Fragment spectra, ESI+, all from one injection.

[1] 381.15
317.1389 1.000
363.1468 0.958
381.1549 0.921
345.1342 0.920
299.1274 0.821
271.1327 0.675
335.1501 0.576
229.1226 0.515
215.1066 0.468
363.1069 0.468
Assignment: Reads as calcium adduct ion (CaC14H31NO6S+). Retention 4.4 min.

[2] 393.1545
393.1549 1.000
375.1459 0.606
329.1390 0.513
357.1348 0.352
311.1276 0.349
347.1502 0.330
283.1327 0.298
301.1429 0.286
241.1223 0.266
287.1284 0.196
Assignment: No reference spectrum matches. No confident formula. Retention 4.5 min.

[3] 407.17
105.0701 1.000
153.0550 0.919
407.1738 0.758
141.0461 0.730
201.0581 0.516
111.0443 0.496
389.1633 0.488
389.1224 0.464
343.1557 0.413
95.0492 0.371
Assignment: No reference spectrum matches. No confident formula. Fragments with one fitting formula: 153.0550 C8H9O3+, 111.0443 C6H7O2+, 105.0701 C8H9+, 95.0492 C6H7O+. Retention 4.5 min.

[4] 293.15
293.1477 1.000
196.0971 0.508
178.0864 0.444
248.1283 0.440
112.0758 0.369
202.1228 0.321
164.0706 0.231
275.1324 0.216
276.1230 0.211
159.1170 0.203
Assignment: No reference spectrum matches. No confident formula. Fragments with one fitting formula: 112.0758 C6H10NO+. Retention 4.6 min.

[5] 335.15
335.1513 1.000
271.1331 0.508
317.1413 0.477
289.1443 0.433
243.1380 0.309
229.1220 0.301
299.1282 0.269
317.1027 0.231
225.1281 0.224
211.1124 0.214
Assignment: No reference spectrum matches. No confident formula. Retention 4.6 min.

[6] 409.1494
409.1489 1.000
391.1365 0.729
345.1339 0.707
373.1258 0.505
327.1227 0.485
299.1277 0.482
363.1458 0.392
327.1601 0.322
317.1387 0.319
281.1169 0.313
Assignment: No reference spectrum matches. No confident formula. Retention 4.5 min.

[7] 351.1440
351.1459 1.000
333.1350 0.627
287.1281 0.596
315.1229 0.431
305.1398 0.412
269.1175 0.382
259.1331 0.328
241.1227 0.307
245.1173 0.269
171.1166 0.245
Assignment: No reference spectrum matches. No confident formula. Fragments with one fitting formula: 171.1166 C13H15+. Retention 4.4 min.

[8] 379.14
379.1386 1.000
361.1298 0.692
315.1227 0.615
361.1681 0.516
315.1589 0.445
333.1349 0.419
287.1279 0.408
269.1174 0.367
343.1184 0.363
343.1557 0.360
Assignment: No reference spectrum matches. No confident formula. Retention 4.5 min.

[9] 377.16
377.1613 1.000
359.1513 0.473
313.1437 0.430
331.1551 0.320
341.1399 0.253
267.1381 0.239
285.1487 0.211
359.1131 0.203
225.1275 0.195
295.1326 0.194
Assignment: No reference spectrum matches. No confident formula. Retention 4.7 min.

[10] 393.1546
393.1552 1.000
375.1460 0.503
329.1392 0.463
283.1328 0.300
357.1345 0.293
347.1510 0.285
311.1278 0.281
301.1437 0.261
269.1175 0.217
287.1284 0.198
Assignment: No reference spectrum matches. No confident formula. Retention 4.6 min.

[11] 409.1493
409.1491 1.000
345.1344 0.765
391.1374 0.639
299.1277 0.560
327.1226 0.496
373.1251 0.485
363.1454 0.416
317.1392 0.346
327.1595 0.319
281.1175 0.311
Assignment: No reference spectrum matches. No confident formula. Retention 4.4 min.

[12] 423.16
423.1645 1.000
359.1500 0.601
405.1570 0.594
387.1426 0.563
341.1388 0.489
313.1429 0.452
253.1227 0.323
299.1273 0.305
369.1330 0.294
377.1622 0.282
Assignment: Reads as calcium adduct ion (CaC16H33NO7S+). This scan alone may not settle the call. Retention 4.6 min.

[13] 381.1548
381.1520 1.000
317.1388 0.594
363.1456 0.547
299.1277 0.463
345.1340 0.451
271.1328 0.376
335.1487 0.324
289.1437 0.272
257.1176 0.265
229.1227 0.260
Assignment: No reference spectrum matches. No confident formula. Retention 4.7 min.

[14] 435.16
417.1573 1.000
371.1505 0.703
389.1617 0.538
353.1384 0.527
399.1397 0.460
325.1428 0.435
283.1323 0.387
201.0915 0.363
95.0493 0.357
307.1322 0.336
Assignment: Reads as calcium adduct ion (CaC17H33NO7S+). Retention 4.5 min.

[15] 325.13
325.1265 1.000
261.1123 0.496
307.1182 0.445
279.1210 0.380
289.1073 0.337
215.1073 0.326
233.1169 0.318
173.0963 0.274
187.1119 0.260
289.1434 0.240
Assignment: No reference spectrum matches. No confident formula. Retention 4.4 min.

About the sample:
Source given for the study: environmental samples
MS platform: Q Exactive
This injection: method: C18 reverse phase, positive ESI, Q Exactive; material: seawater dissolved organic matter; extract: PPL solid-phase extraction, methanol elution; latitude and longitude as deposited: 34.85 N, 121.49 W
Title: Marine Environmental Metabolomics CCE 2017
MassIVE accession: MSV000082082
